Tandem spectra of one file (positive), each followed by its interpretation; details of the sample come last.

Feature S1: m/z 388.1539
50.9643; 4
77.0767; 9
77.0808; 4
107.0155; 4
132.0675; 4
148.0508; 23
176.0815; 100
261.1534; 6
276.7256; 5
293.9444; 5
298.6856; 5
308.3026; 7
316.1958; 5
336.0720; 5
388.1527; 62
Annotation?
Ion C19H23ClN5O2+, likely [M+H]+ of C19H22ClN5O2; structure open. (p = 0.76). Observed at 2.5 min.
Possible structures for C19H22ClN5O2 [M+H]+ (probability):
- 4'-hydroxytrazodone, O=c1n(CCCN2CCN(c3ccc(O)c(Cl)c3)CC2)nc2ccccn12: 0.13
- O=c1n(CCCN2CCN(c3ccc(Cl)cc3O)CC2)nc2ccccn12 (in silico): 0.03
- O=c1n(CCCN2CCN(c3ccc(Cl)c(O)c3)CC2)nc2ccccn12 (in silico): 0.03
- O=c1n(CCCN2CCN(c3cc(O)cc(Cl)c3)CC2)nc2ccccn12 (in silico): 0.03
- none of these: 0.78
Fragment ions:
- 388.1527: precursor
- 176.0815: C9H10N3O+
- 148.0508: C7H6N3O+

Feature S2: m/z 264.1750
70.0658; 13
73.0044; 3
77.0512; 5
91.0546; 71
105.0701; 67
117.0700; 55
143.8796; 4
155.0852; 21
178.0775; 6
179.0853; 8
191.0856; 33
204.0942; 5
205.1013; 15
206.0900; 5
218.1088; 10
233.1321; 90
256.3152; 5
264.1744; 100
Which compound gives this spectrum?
Likely Nortriptyline, CNCCC=C1c2ccccc2CCc2ccccc21 (C19H21N, [M+H]+). Likely class: Dibenzocycloheptenes. (p = 0.75). Observed at 3.7 min.
Possible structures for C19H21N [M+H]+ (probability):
- Nortriptyline, CNCCC=C1c2ccccc2CCc2ccccc21: 0.75
- none of these: 0.25
Fragment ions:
- 264.1744: precursor
- 233.1321: C18H17+ (CH5N lost)
- 218.1088: C17H14+•
- 205.1013: C16H13+ (C3H9N lost)
- 191.0856: C15H11+ (C4H11N lost)
- 179.0853: C14H11+ (C5H11N lost)
- 155.0852: C12H11+ (C7H11N lost)
- 117.0700: C9H9+ (C10H13N lost)
- 105.0701: C8H9+ (C11H13N lost)
- 91.0546: C7H7+ benzyl/tropylium
- 70.0658: C4H8N+ (C15H14 lost)

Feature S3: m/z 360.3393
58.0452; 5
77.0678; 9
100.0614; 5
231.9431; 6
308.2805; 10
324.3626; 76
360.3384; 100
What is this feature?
Ion formula probably C22H47ClN+. A better scan would help confirm this. (p = 0.82). Observed at 5.7 min.
Possible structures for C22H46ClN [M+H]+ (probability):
- 1-chloro-N-decyl-N-methylundecan-1-amine, CCCCCCCCCCC(Cl)N(C)CCCCCCCCCC: 0.08
- N-(4-chloropentyl)-N-methylhexadecan-1-amine, CCCCCCCCCCCCCCCCN(C)CCCC(C)Cl: 0.04
- none of these: 0.88
Fragment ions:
- 360.3384: precursor
- 324.3626: C22H46N+ (HCl lost)

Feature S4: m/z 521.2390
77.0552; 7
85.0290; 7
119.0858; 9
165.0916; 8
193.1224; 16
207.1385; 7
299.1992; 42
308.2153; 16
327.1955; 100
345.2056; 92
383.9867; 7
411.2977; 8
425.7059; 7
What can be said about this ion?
Ion C27H37O10+, likely [M+H]+ of C27H36O10; structure open. (p = 0.89). Observed at 4.7 min.
Possible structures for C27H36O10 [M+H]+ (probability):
- CCCCCc1cc(O)c2c(c1)OC(C)(C)C1CCC(C(=O)OC3OC(C(=O)O)C(O)C(O)C3O)=CC21: 0.42
- CCCCCc1cc(OC2OC(C(=O)O)C(O)C(O)C2O)c2c(c1)OC(C)(C)C1CCC(C(=O)O)=CC21: 0.05
- none of these: 0.53
Fragment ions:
- 345.2056: C21H29O4+ (C6H8O6 lost)
- 327.1955: C21H27O3+ (C6H10O7 lost)
- 207.1385: C13H19O2+
- 193.1224: C12H17O2+
- 165.0916: C10H13O2+
- 119.0858: C9H11+
- 85.0290: C4H5O2+

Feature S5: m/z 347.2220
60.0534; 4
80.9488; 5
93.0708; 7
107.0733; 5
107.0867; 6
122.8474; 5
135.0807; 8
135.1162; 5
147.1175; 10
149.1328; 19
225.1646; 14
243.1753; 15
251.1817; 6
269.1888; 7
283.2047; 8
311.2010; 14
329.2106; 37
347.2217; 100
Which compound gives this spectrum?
Composition C21H31O4+; not identified further. (p = 1.00). Observed at 3.3 min.
Possible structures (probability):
- Tetrahydrocortisone, CC12CCC(O)CC1CCC1C2C(=O)CC2(C)C1CCC2(O)C(=O)CO as [M+H-H2O]+: 0.30
- CC12CCCC=C1CCC1C2C(=O)CC2(C)C1CCC2(O)C(=O)CO as [M+H]+: 0.25
- 2beta,21-Dihydroxypregn-4-ene-3,20-dione, CC12CC(O)C(=O)C=C1CCC1C2CCC2(C)C(C(=O)CO)CCC12 as [M+H]+: 0.06
- CC12CCCC1C1CCC3=CC(=O)C(C(=O)CO)CC3(CO)C1CC2 as [M+H]+: 0.05
- none of these: 0.34
Fragment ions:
- 347.2217: precursor
- 329.2106: C21H29O3+ (H2O lost)
- 311.2010: C21H27O2+ (2 H2O lost)
- 243.1753: C17H23O+ (C4H8O3 lost)
- 225.1646: C17H21+ (C4H10O4 lost)
- 149.1328: C11H17+ (C10H14O4 lost)
- 147.1175: C11H15+
- 135.1162: C10H15+
- 135.0807: C9H11O+
- 93.0708: C7H9+

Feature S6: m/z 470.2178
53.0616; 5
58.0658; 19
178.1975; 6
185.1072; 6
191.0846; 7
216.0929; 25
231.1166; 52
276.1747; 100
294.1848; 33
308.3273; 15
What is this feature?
Ion C26H32NO7+, likely [M+H]+ of C26H31NO7; structure open. (p = 0.90). Observed at 2.7 min.
Possible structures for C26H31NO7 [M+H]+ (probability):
- CN(C)CCC=C1c2ccccc2CC(OC2OC(C(=O)O)C(O)C(O)C2O)c2ccccc21 (in silico): 0.18
- C[N+](C)(CCC=C1c2ccccc2CC(O)c2ccccc21)C1OC(C(=O)[O-])C(O)C(O)C1O: 0.09
- none of these: 0.73
Fragment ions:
- 294.1848: C20H24NO+ (C6H8O6 lost)
- 276.1747: C20H22N+ (C6H10O7 lost)
- 231.1166: C18H15+
- 216.0929: C17H12+•
- 58.0658: C3H8N+

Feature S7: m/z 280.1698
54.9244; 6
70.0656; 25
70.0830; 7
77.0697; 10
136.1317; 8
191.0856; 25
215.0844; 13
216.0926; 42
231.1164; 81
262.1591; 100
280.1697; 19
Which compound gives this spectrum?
Likely E-10-Hydroxynortriptyline, CNCCC=C1c2ccccc2CC(O)c2ccccc21 (C19H21NO, [M+H]+). Likely class: Dibenzocycloheptenes. (p = 0.74). Observed at 2.9 min.
Possible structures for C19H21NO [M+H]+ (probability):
- E-10-Hydroxynortriptyline, CNCCC=C1c2ccccc2CC(O)c2ccccc21: 0.74
- none of these: 0.26
Fragment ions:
- 280.1697: precursor
- 262.1591: C19H20N+ (H2O lost)
- 231.1164: C18H15+ (CH7NO lost)
- 216.0926: C17H12+•
- 191.0856: C15H11+ (C4H11NO lost)
- 70.0656: C4H8N+

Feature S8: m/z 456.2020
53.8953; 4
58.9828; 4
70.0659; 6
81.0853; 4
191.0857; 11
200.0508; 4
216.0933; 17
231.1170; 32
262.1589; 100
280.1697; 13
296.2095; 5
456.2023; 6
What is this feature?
[M+H]+ of C25H29NO7; a weak lead is CNCCC=C1c2ccccc2CC(OC2OC(C(=O)O)C(O)C(O)C2O)c2ccccc21 or something close to it. (p = 0.66). Observed at 2.7 min.
Possible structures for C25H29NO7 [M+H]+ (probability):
- CNCCC=C1c2ccccc2CC(OC2OC(C(=O)O)C(O)C(O)C2O)c2ccccc21: 0.66
- CN(CCC=C1c2ccccc2CC(O)c2ccccc21)C1OC(C(=O)O)C(O)C(O)C1O: 0.14
- none of these: 0.20
Fragment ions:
- 456.2023: precursor
- 280.1697: C19H22NO+ (C6H8O6 lost)
- 262.1589: C19H20N+ (C6H10O7 lost)
- 231.1170: C18H15+
- 216.0933: C17H12+•
- 191.0857: C15H11+
- 70.0659: C4H8N+

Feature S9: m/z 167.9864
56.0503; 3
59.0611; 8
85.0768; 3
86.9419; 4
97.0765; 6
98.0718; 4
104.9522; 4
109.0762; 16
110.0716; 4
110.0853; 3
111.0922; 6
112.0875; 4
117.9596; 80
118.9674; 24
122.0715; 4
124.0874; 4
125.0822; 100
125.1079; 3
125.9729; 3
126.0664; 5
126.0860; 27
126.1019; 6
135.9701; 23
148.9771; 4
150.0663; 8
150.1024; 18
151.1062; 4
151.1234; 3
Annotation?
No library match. No confident formula. Observed at 10.1 min.

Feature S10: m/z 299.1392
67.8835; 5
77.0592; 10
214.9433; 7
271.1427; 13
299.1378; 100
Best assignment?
Ion formula probably C17H19N2O3+. A better scan would help confirm this. Observed at 4.8 min.

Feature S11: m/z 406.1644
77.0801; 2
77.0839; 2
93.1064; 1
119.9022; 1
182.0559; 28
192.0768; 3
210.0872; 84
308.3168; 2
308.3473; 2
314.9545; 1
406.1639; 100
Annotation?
Ion formula probably C19H25ClN5O3+. (p = 0.57). Observed at 2.7 min.
Fragment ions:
- 406.1639: precursor
- 210.0872: C9H12N3O3+ (C10H13ClN2 lost)
- 182.0559: C7H8N3O3+

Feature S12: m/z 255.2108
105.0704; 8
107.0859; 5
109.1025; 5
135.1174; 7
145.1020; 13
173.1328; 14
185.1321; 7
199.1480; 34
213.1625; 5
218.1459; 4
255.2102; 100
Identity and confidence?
Tentatively Androsterone, CC12CCC3C(CCC4CC(O)CCC43C)C1CCC2=O (C19H30O2, [M+H-2H2O]+). (p = 0.50). Observed at 3.9 min.
Possible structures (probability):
- Androsterone, CC12CCC3C(CCC4CC(O)CCC43C)C1CCC2=O as [M+H-2H2O]+: 0.50
- C=C1CCCC2(C)c3ccc(C(C)C)cc3CCC12 as [M+H]+: 0.06
- C=C(C)C=CC=C(C)C=CC1=C(C)CC(O)CC1(C)C as [M+H-H2O]+: 0.05
- none of these: 0.39
Fragment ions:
- 255.2102: precursor
- 199.1480: C15H19+ (C4H8 lost)
- 185.1321: C14H17+ (C5H10 lost)
- 173.1328: C13H17+ (C6H10 lost)
- 145.1020: C11H13+ (C8H14 lost)
- 135.1174: C10H15+ (C9H12 lost)
- 107.0859: C8H11+ (C11H16 lost)
- 105.0704: C8H9+ (C11H18 lost)

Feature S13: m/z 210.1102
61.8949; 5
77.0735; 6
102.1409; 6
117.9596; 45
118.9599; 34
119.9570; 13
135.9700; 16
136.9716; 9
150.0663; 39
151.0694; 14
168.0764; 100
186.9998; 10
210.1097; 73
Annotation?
Composition C9H17NNaO3+; not identified further. Another ion of the same compound would help confirm this. Observed at 5.9 min.

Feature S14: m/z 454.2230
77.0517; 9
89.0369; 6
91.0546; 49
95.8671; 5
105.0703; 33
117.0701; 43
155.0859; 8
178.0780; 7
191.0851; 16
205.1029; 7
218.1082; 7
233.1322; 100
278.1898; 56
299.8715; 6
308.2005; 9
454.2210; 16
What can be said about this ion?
Likely C[N+](C)(CCC=C1c2ccccc2CCc2ccccc21)C1OC(C(=O)[O-])C(O)C(O)C1O (C26H31NO6, [M+H]+). (p = 0.75). Observed at 3.4 min.
Possible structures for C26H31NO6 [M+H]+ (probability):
- C[N+](C)(CCC=C1c2ccccc2CCc2ccccc21)C1OC(C(=O)[O-])C(O)C(O)C1O: 0.75
- none of these: 0.25
Fragment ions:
- 454.2210: precursor
- 308.2005: C21H26NO+ (C5H6O5 lost)
- 278.1898: C20H24N+ (C6H8O6 lost)
- 233.1322: C18H17+
- 191.0851: C15H11+
- 155.0859: C12H11+
- 117.0701: C9H9+
- 105.0703: C8H9+
- 91.0546: C7H7+ benzyl/tropylium

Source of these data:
Source: Homo sapiens
Acquired on: Q Exactive
Treatment: anti-inflammatory diet
Clinical group: rheumatoid arthritis
Material: blood plasma
Extract: methanol-water (1:1)
Method: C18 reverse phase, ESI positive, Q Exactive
Time: visit T1
Data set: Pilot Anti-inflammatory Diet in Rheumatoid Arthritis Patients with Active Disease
